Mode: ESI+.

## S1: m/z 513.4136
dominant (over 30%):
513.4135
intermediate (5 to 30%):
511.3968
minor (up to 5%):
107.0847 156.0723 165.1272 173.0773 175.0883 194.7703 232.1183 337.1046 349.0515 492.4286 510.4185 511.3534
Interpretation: Tentative composition C28H58NaO6+. Another ion of the same compound would help confirm this. RT = 6.1 min

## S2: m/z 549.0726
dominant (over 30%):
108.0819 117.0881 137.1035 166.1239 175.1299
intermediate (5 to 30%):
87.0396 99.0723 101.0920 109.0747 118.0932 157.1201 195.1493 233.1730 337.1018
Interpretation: Fragments with one fitting formula: 108.0819 C7H10N+. No confident formula. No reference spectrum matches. RT = 6.5 min

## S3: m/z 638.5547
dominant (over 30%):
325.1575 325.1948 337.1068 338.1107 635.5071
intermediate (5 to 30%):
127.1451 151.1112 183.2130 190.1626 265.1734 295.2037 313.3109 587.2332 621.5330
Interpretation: Tentative composition C35H76NO8+. Another ion of the same compound would help confirm this. RT = 6.6 min

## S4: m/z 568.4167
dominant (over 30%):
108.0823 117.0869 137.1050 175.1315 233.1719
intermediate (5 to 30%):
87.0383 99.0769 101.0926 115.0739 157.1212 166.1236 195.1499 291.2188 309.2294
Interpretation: Fragments with one fitting formula: 166.1236 C10H16NO+. No confident formula. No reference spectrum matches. RT = 6.7 min

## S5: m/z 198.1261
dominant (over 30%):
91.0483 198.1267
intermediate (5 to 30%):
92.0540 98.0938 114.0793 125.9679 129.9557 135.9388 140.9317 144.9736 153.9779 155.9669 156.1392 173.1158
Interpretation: The ion is C14H16N+. This scan alone may not settle the call. Much of the strong signal is not assigned to this ion. RT = 7.5 min

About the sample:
Organism or sample type: Homo sapiens
Acquired on: maXis
Material: skin
Clinical group: healthy
Data set: DrugMetabolism
Tags: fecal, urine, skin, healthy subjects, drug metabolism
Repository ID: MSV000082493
